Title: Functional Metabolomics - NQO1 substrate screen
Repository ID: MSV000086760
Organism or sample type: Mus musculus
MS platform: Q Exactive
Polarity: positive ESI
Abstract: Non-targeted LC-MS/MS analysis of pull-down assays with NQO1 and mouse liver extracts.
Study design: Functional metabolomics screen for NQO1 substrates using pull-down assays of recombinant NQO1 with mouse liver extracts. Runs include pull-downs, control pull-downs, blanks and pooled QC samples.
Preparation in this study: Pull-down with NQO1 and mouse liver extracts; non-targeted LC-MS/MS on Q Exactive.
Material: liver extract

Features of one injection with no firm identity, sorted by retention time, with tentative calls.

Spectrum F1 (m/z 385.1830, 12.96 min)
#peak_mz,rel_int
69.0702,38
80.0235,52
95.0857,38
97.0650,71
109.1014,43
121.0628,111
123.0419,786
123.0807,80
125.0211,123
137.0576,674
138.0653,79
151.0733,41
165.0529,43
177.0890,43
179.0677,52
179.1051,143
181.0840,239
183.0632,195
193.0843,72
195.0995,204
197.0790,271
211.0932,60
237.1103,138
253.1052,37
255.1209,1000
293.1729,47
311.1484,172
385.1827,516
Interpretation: Tentative composition C17H30NaO8+. (p = 0.60).
Assigned peaks: m/z 97.0650 C6H9O+; m/z 109.1014 C8H13+; m/z 121.0628 C6H10NaO+; m/z 123.0419 C5H8NaO2+; m/z 125.0211 C4H6NaO3+; m/z 137.0576 C6H10NaO2+; m/z 151.0733 C7H12NaO2+; m/z 165.0529 C7H10NaO3+; m/z 177.0890 C9H14NaO2+; m/z 179.0677 C8H12NaO3+; m/z 179.1051 C9H16NaO2+; m/z 181.0840 C8H14NaO3+; m/z 183.0632 C7H12NaO4+; m/z 193.0843 C9H14NaO3+; m/z 195.0995 C9H16NaO3+; m/z 197.0790 C8H14NaO4+; m/z 211.0932 C9H16NaO4+; m/z 237.1103 C11H18NaO4+; m/z 255.1209 C11H20NaO5+; m/z 293.1729 C15H26NaO4+ (C2H4O4 lost); m/z 385.1827 C17H30NaO8+ (precursor)

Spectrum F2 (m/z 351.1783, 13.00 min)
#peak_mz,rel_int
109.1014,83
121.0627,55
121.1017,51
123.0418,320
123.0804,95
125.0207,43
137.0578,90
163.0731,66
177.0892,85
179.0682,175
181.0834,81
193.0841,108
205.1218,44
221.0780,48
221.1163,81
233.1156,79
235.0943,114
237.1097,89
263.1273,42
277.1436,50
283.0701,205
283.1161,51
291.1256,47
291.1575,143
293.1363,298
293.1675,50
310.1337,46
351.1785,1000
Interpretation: Tentative composition C17H28NaO6+. (p = 0.66).
Assigned peaks: m/z 109.1014 C8H13+; m/z 121.0627 C6H10NaO+; m/z 123.0418 C5H8NaO2+; m/z 125.0207 C4H6NaO3+; m/z 137.0578 C6H10NaO2+; m/z 163.0731 C8H12NaO2+; m/z 177.0892 C9H14NaO2+; m/z 179.0682 C8H12NaO3+; m/z 181.0834 C8H14NaO3+; m/z 193.0841 C9H14NaO3+; m/z 205.1218 C13H17O2+; m/z 221.0780 C10H14NaO4+; m/z 221.1163 C11H18NaO3+; m/z 233.1156 C12H18NaO3+; m/z 235.0943 C11H16NaO4+; m/z 237.1097 C11H18NaO4+; m/z 263.1273 C15H19O4+ (C2H9NaO2 lost); m/z 277.1436 C16H21O4+ (CH7NaO2 lost); m/z 283.1161 C12H20NaO6+ (C5H8 lost); m/z 291.1575 C15H24NaO4+ (C2H4O2 lost); m/z 293.1363 C14H22NaO5+ (C3H6O lost); m/z 351.1785 C17H28NaO6+ (precursor)

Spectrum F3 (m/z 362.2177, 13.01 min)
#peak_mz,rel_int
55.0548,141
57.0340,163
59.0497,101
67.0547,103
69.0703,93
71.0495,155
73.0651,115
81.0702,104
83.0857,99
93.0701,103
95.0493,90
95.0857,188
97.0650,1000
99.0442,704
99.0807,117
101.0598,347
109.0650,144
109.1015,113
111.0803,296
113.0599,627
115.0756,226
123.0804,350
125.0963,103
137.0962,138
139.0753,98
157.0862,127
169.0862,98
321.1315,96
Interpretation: Ion C17H32NO7+, likely [M+NH4]+ of C17H28O7; structure open. (p = 0.86).
Assigned peaks: m/z 55.0548 C4H7+; m/z 57.0340 C3H5O+; m/z 59.0497 C3H7O+; m/z 67.0547 C5H7+; m/z 69.0703 C5H9+; m/z 71.0495 C4H7O+; m/z 73.0651 C4H9O+; m/z 81.0702 C6H9+; m/z 83.0857 C6H11+; m/z 93.0701 C7H9+; m/z 95.0493 C6H7O+; m/z 95.0857 C7H11+; m/z 97.0650 C6H9O+; m/z 99.0442 C5H7O2+; m/z 99.0807 C6H11O+; m/z 101.0598 C5H9O2+; m/z 109.0650 C7H9O+; m/z 109.1015 C8H13+; m/z 111.0803 C7H11O+; m/z 113.0599 C6H9O2+; m/z 115.0756 C6H11O2+; m/z 125.0963 C8H13O+; m/z 139.0753 C8H11O2+; m/z 157.0862 C8H13O3+; m/z 169.0862 C9H13O3+

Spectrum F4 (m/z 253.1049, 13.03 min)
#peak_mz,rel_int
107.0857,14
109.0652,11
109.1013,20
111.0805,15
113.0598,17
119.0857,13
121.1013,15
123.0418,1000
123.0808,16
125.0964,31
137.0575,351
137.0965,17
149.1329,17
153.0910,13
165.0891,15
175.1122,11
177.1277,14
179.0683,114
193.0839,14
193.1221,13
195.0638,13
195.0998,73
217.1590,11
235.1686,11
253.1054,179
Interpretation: Ion C11H18NaO5+, likely [M+Na]+ of C11H18O5; structure open. (p = 0.83).
Assigned peaks: m/z 123.0418 C5H8NaO2+; m/z 137.0575 C6H10NaO2+; m/z 179.0683 C8H12NaO3+ (C3H6O2 lost); m/z 195.0998 C9H16NaO3+ (C2H2O2 lost); m/z 253.1054 C11H18NaO5+ (precursor)

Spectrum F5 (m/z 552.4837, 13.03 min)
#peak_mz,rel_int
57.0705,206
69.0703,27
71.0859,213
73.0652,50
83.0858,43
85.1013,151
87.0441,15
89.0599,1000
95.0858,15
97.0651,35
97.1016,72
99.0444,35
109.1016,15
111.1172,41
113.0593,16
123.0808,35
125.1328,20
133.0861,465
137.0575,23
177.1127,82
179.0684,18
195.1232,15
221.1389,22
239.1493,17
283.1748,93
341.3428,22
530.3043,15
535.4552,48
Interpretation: [M+NH4]+ of C30H62O7; a weak lead is CCCCCCCCCCCCCCCCCCOCCOCCOCCOCCOCCOCCO or something close to it. Class: Organooxygen compounds. (p = 0.66).
Possible structures for C30H62O7 [M+NH4]+ (probability): CCCCCCCCCCCCCCCCCCOCCOCCOCCOCCOCCOCCO: 66%; other: 34%
Assigned peaks: m/z 57.0705 C4H9+; m/z 71.0859 C5H11+; m/z 73.0652 C4H9O+; m/z 83.0858 C6H11+; m/z 85.1013 C6H13+; m/z 97.1016 C7H13+; m/z 111.1172 C8H15+; m/z 283.1748 C12H27O7+; m/z 535.4552 C30H63O7+ (NH3 lost)

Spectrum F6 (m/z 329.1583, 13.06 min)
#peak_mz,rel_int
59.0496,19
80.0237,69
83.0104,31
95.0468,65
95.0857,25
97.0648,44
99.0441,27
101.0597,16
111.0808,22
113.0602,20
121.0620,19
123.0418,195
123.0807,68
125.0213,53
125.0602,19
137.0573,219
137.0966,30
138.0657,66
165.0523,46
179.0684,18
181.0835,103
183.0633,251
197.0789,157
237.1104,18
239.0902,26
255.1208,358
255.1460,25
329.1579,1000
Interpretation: Ion C14H26NaO7+, likely [M+Na]+ of C14H26O7; structure open. (p = 0.82).
Assigned peaks: m/z 59.0496 C3H7O+; m/z 83.0104 C2H4NaO2+; m/z 95.0468 C4H8NaO+; m/z 95.0857 C7H11+; m/z 97.0648 C6H9O+; m/z 99.0441 C5H7O2+; m/z 101.0597 C5H9O2+; m/z 111.0808 C7H11O+; m/z 113.0602 C6H9O2+; m/z 121.0620 C6H10NaO+; m/z 123.0418 C5H8NaO2+; m/z 125.0213 C4H6NaO3+; m/z 125.0602 C7H9O2+; m/z 137.0573 C6H10NaO2+; m/z 165.0523 C7H10NaO3+; m/z 179.0684 C8H12NaO3+; m/z 181.0835 C8H14NaO3+; m/z 183.0633 C7H12NaO4+; m/z 197.0789 C8H14NaO4+; m/z 237.1104 C11H18NaO4+ (C3H8O3 lost); m/z 239.0902 C10H16NaO5+ (C4H10O2 lost); m/z 255.1208 C11H20NaO5+ (C3H6O2 lost); m/z 329.1579 C14H26NaO7+ (precursor)

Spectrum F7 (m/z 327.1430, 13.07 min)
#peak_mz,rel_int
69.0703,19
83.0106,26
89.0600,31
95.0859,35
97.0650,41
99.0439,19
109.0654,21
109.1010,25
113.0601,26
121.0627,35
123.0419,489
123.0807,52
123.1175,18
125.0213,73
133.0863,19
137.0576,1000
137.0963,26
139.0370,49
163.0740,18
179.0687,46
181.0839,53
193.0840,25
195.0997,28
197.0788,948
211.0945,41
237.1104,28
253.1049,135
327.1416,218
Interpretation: Ion C14H24NaO7+, likely [M+Na]+ of C14H24O7; structure open. (p = 0.85).
Assigned peaks: m/z 97.0650 C6H9O+; m/z 123.0419 C5H8NaO2+; m/z 125.0213 C4H6NaO3+; m/z 137.0576 C6H10NaO2+; m/z 139.0370 C5H8NaO3+; m/z 179.0687 C8H12NaO3+; m/z 181.0839 C8H14NaO3+; m/z 197.0788 C8H14NaO4+; m/z 211.0945 C9H16NaO4+; m/z 253.1049 C11H18NaO5+ (C3H6O2 lost); m/z 327.1416 C14H24NaO7+ (precursor)

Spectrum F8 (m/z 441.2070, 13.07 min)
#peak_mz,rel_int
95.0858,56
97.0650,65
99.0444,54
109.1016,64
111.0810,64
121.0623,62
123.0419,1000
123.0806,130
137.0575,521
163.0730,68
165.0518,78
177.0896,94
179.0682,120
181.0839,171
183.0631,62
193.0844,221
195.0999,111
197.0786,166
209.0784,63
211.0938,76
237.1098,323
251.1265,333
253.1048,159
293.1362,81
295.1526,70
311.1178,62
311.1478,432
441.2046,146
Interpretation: Ion C20H34NaO9+, likely [M+Na]+ of C20H34O9; structure open. (p = 0.85).
Assigned peaks: m/z 95.0858 C7H11+; m/z 97.0650 C6H9O+; m/z 99.0444 C5H7O2+; m/z 109.1016 C8H13+; m/z 111.0810 C7H11O+; m/z 121.0623 C6H10NaO+; m/z 123.0419 C5H8NaO2+; m/z 137.0575 C6H10NaO2+; m/z 163.0730 C8H12NaO2+; m/z 165.0518 C7H10NaO3+; m/z 177.0896 C9H14NaO2+; m/z 179.0682 C8H12NaO3+; m/z 181.0839 C8H14NaO3+; m/z 183.0631 C7H12NaO4+; m/z 193.0844 C9H14NaO3+; m/z 195.0999 C9H16NaO3+; m/z 197.0786 C8H14NaO4+; m/z 209.0784 C9H14NaO4+; m/z 211.0938 C9H16NaO4+; m/z 237.1098 C11H18NaO4+; m/z 251.1265 C12H20NaO4+; m/z 253.1048 C11H18NaO5+; m/z 293.1362 C14H22NaO5+; m/z 295.1526 C14H24NaO5+

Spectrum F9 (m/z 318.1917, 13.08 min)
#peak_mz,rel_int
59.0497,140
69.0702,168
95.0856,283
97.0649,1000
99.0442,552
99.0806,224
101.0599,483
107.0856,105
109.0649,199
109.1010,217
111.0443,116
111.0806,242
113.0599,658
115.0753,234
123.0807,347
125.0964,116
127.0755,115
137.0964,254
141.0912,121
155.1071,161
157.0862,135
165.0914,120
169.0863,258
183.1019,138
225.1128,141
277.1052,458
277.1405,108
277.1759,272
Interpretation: Ion C15H28NO6+, likely [M+NH4]+ of C15H24O6; structure open. (p = 0.89).
Assigned peaks: m/z 59.0497 C3H7O+; m/z 69.0702 C5H9+; m/z 95.0856 C7H11+; m/z 97.0649 C6H9O+; m/z 99.0442 C5H7O2+; m/z 99.0806 C6H11O+; m/z 101.0599 C5H9O2+; m/z 107.0856 C8H11+; m/z 109.0649 C7H9O+; m/z 109.1010 C8H13+; m/z 111.0443 C6H7O2+; m/z 111.0806 C7H11O+; m/z 113.0599 C6H9O2+; m/z 115.0753 C6H11O2+; m/z 125.0964 C8H13O+; m/z 127.0755 C7H11O2+; m/z 141.0912 C8H13O2+; m/z 155.1071 C9H15O2+; m/z 157.0862 C8H13O3+; m/z 165.0914 C10H13O2+; m/z 169.0863 C9H13O3+; m/z 183.1019 C10H15O3+; m/z 225.1128 C12H17O4+ (C3H11NO2 lost)

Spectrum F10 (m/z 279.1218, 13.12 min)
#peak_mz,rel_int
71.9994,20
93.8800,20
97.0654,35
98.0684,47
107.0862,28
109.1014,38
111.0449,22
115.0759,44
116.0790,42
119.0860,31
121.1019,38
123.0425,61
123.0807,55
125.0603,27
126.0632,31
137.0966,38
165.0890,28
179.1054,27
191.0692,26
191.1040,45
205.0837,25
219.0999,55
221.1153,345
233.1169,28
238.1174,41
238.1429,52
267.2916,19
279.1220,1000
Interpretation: Ion C13H20NaO5+, likely [M+Na]+ of C13H20O5; structure open. This ion alone may not settle the call. (p = 0.82).
Assigned peaks: m/z 97.0654 C6H9O+; m/z 107.0862 C8H11+; m/z 109.1014 C8H13+; m/z 111.0449 C6H7O2+; m/z 115.0759 C6H11O2+; m/z 119.0860 C9H11+; m/z 123.0425 C5H8NaO2+; m/z 125.0603 C7H9O2+; m/z 165.0890 C8H14NaO2+; m/z 179.1054 C9H16NaO2+; m/z 191.0692 C9H12NaO3+ (C4H8O2 lost); m/z 191.1040 C10H16NaO2+ (C3H4O3 lost); m/z 205.0837 C10H14NaO3+ (C3H6O2 lost); m/z 219.0999 C11H16NaO3+ (C2H4O2 lost); m/z 221.1153 C11H18NaO3+ (C2H2O2 lost); m/z 279.1220 C13H20NaO5+ (precursor)

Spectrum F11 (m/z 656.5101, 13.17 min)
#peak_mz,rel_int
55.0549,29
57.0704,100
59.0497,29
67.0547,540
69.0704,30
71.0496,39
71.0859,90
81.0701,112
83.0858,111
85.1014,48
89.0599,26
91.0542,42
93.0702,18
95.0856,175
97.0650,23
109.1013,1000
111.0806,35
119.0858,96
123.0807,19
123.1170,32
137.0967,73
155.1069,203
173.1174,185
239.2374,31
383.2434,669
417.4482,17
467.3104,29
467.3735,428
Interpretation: Ion C37H70NO8+, likely [M+NH4]+ of C37H66O8; structure open. Class: Glycerolipids. (p = 0.93).
Assigned peaks: m/z 57.0704 C4H9+; m/z 67.0547 C5H7+; m/z 71.0859 C5H11+; m/z 81.0701 C6H9+; m/z 83.0858 C6H11+; m/z 85.1014 C6H13+; m/z 91.0542 C7H7+; m/z 95.0856 C7H11+; m/z 109.1013 C8H13+; m/z 119.0858 C9H11+; m/z 155.1069 C9H15O2+; m/z 173.1174 C9H17O3+; m/z 383.2434 C21H35O6+; m/z 467.3735 C28H51O5+

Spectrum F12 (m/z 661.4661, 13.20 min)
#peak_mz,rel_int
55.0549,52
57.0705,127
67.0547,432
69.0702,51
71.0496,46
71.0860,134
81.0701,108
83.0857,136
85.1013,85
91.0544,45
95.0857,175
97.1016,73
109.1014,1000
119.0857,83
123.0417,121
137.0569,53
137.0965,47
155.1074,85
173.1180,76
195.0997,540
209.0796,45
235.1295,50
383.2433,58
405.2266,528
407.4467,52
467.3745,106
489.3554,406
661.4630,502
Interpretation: Tentative composition C37H66NaO8+.
Assigned peaks: m/z 55.0549 C4H7+; m/z 57.0705 C4H9+; m/z 67.0547 C5H7+; m/z 69.0702 C5H9+; m/z 71.0496 C4H7O+; m/z 71.0860 C5H11+; m/z 81.0701 C6H9+; m/z 83.0857 C6H11+; m/z 85.1013 C6H13+; m/z 91.0544 C7H7+; m/z 95.0857 C7H11+; m/z 97.1016 C7H13+; m/z 109.1014 C8H13+; m/z 119.0857 C9H11+; m/z 123.0417 C5H8NaO2+; m/z 137.0569 C6H10NaO2+; m/z 155.1074 C9H15O2+; m/z 173.1180 C9H17O3+; m/z 195.0997 C9H16NaO3+; m/z 209.0796 C9H14NaO4+; m/z 383.2433 C21H35O6+; m/z 405.2266 C21H34NaO6+; m/z 467.3745 C28H51O5+; m/z 489.3554 C28H50NaO5+; m/z 661.4630 C37H66NaO8+ (precursor)

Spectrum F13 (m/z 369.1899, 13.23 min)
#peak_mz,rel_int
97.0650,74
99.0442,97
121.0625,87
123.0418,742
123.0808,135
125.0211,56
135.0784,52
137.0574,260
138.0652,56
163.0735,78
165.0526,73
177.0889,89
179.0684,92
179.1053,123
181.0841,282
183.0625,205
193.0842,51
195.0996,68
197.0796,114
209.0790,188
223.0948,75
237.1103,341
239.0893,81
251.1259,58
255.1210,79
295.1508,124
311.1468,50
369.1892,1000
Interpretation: Ion C17H30NaO7+, likely [M+Na]+ of C17H30O7; structure open. (p = 0.83).
Assigned peaks: m/z 97.0650 C6H9O+; m/z 99.0442 C5H7O2+; m/z 121.0625 C6H10NaO+; m/z 123.0418 C5H8NaO2+; m/z 125.0211 C4H6NaO3+; m/z 135.0784 C7H12NaO+; m/z 137.0574 C6H10NaO2+; m/z 163.0735 C8H12NaO2+; m/z 165.0526 C7H10NaO3+; m/z 177.0889 C9H14NaO2+; m/z 179.0684 C8H12NaO3+; m/z 179.1053 C9H16NaO2+; m/z 181.0841 C8H14NaO3+; m/z 183.0625 C7H12NaO4+; m/z 193.0842 C9H14NaO3+; m/z 195.0996 C9H16NaO3+; m/z 197.0796 C8H14NaO4+; m/z 209.0790 C9H14NaO4+; m/z 223.0948 C10H16NaO4+; m/z 237.1103 C11H18NaO4+; m/z 239.0893 C10H16NaO5+; m/z 251.1259 C12H20NaO4+; m/z 255.1210 C11H20NaO5+; m/z 295.1508 C14H24NaO5+ (C3H6O2 lost); m/z 311.1468 C14H24NaO6+ (C3H6O lost); m/z 369.1892 C17H30NaO7+ (precursor)

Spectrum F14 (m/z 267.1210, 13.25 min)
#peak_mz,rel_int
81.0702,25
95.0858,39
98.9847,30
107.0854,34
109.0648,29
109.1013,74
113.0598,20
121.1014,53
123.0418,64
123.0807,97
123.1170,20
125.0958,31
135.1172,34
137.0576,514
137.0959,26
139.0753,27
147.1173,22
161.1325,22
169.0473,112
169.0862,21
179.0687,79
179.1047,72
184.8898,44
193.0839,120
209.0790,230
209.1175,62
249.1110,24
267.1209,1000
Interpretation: Tentative composition C12H20NaO5+. (p = 0.71).
Assigned peaks: m/z 81.0702 C6H9+; m/z 95.0858 C7H11+; m/z 107.0854 C8H11+; m/z 109.0648 C7H9O+; m/z 109.1013 C8H13+; m/z 123.0418 C5H8NaO2+; m/z 125.0958 C8H13O+; m/z 135.1172 C10H15+; m/z 137.0576 C6H10NaO2+; m/z 139.0753 C8H11O2+; m/z 147.1173 C11H15+; m/z 169.0473 C6H10NaO4+ (C6H10O lost); m/z 169.0862 C9H13O3+ (C3H7NaO2 lost); m/z 179.0687 C8H12NaO3+ (C4H8O2 lost); m/z 179.1047 C9H16NaO2+ (C3H4O3 lost); m/z 193.0839 C9H14NaO3+ (C3H6O2 lost); m/z 209.0790 C9H14NaO4+ (C3H6O lost); m/z 209.1175 C12H17O3+ (H3NaO2 lost); m/z 249.1110 C12H18NaO4+ (H2O lost); m/z 267.1209 C12H20NaO5+ (precursor)

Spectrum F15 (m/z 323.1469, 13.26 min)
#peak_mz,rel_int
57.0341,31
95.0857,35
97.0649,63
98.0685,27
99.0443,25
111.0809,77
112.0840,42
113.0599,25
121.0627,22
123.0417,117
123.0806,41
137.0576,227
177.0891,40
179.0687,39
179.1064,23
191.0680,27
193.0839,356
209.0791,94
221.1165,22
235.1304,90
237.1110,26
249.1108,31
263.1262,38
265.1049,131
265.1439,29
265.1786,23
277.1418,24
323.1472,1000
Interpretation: Ion C15H24NaO6+, likely [M+Na]+ of C15H24O6; structure open. (p = 0.84).
Assigned peaks: m/z 57.0341 C3H5O+; m/z 95.0857 C7H11+; m/z 97.0649 C6H9O+; m/z 99.0443 C5H7O2+; m/z 111.0809 C7H11O+; m/z 113.0599 C6H9O2+; m/z 121.0627 C6H10NaO+; m/z 123.0417 C5H8NaO2+; m/z 137.0576 C6H10NaO2+; m/z 177.0891 C9H14NaO2+; m/z 179.0687 C8H12NaO3+; m/z 179.1064 C11H15O2+; m/z 191.0680 C9H12NaO3+; m/z 193.0839 C9H14NaO3+; m/z 209.0791 C9H14NaO4+; m/z 221.1165 C13H17O3+; m/z 235.1304 C12H20NaO3+ (C3H4O3 lost); m/z 237.1110 C11H18NaO4+ (C4H6O2 lost); m/z 249.1108 C12H18NaO4+ (C3H6O2 lost); m/z 263.1262 C13H20NaO4+ (C2H4O2 lost); m/z 265.1049 C12H18NaO5+ (C3H6O lost); m/z 265.1439 C15H21O4+ (H3NaO2 lost); m/z 277.1418 C14H22NaO4+ (CH2O2 lost); m/z 323.1472 C15H24NaO6+ (precursor)

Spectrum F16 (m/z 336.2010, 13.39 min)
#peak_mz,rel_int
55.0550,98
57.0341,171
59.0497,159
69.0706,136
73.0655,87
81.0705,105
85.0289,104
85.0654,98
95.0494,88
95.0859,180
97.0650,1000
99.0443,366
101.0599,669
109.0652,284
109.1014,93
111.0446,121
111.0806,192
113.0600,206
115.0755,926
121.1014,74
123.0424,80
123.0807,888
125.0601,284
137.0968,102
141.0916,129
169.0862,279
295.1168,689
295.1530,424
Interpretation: Tentative composition C15H30NO7+. This ion alone may not settle the call. (p = 0.68).
Assigned peaks: m/z 55.0550 C4H7+; m/z 57.0341 C3H5O+; m/z 59.0497 C3H7O+; m/z 69.0706 C5H9+; m/z 73.0655 C4H9O+; m/z 81.0705 C6H9+; m/z 85.0289 C4H5O2+; m/z 85.0654 C5H9O+; m/z 95.0494 C6H7O+; m/z 95.0859 C7H11+; m/z 97.0650 C6H9O+; m/z 99.0443 C5H7O2+; m/z 101.0599 C5H9O2+; m/z 109.0652 C7H9O+; m/z 109.1014 C8H13+; m/z 111.0446 C6H7O2+; m/z 111.0806 C7H11O+; m/z 113.0600 C6H9O2+; m/z 115.0755 C6H11O2+; m/z 125.0601 C7H9O2+; m/z 141.0916 C8H13O2+; m/z 169.0862 C9H13O3+

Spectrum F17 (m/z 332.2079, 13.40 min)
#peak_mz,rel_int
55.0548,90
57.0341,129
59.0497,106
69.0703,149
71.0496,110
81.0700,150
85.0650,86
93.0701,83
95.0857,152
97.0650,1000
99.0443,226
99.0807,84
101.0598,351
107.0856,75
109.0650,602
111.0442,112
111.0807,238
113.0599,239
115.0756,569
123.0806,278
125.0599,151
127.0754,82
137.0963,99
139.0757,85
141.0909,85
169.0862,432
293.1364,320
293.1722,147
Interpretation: Ion C16H30NO6+, likely [M+NH4]+ of C16H26O6; structure open. (p = 0.84).
Assigned peaks: m/z 55.0548 C4H7+; m/z 57.0341 C3H5O+; m/z 59.0497 C3H7O+; m/z 69.0703 C5H9+; m/z 71.0496 C4H7O+; m/z 81.0700 C6H9+; m/z 85.0650 C5H9O+; m/z 93.0701 C7H9+; m/z 95.0857 C7H11+; m/z 97.0650 C6H9O+; m/z 99.0443 C5H7O2+; m/z 99.0807 C6H11O+; m/z 101.0598 C5H9O2+; m/z 107.0856 C8H11+; m/z 109.0650 C7H9O+; m/z 111.0442 C6H7O2+; m/z 111.0807 C7H11O+; m/z 113.0599 C6H9O2+; m/z 115.0756 C6H11O2+; m/z 125.0599 C7H9O2+; m/z 127.0754 C7H11O2+; m/z 139.0757 C8H11O2+; m/z 141.0909 C8H13O2+; m/z 169.0862 C9H13O3+

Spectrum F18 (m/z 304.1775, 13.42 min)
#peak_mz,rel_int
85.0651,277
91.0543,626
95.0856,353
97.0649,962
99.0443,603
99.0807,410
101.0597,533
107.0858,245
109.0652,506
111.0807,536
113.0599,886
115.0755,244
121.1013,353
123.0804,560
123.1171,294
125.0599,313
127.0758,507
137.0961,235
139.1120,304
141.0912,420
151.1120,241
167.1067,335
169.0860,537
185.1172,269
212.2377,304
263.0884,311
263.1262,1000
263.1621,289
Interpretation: Small ions: 139.1120 C9H15O+, 127.0758 C7H11O2+, 125.0599 C7H9O2+, 123.1171 C9H15+, 111.0807 C7H11O+, 109.0652 C7H9O+, 107.0858 C8H11+, 99.0807 C6H11O+, 99.0443 C5H7O2+, 95.0856 C7H11+, 91.0543 C7H7+, 85.0651 C5H9O+. Possible markers: 91.0543 (benzyl or tropylium).

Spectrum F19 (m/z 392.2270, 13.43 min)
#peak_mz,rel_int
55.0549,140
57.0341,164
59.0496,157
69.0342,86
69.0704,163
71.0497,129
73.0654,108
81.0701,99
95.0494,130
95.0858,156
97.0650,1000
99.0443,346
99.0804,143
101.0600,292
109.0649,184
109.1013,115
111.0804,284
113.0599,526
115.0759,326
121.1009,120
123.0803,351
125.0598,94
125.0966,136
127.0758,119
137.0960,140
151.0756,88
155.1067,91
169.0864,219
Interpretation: Tentative composition C18H34NO8+. (p = 0.55).
Assigned peaks: m/z 55.0549 C4H7+; m/z 57.0341 C3H5O+; m/z 59.0496 C3H7O+; m/z 69.0342 C4H5O+; m/z 69.0704 C5H9+; m/z 71.0497 C4H7O+; m/z 73.0654 C4H9O+; m/z 81.0701 C6H9+; m/z 95.0494 C6H7O+; m/z 95.0858 C7H11+; m/z 97.0650 C6H9O+; m/z 99.0443 C5H7O2+; m/z 99.0804 C6H11O+; m/z 101.0600 C5H9O2+; m/z 109.0649 C7H9O+; m/z 109.1013 C8H13+; m/z 111.0804 C7H11O+; m/z 113.0599 C6H9O2+; m/z 115.0759 C6H11O2+; m/z 125.0598 C7H9O2+; m/z 125.0966 C8H13O+; m/z 127.0758 C7H11O2+; m/z 151.0756 C9H11O2+; m/z 155.1067 C9H15O2+; m/z 169.0864 C9H13O3+
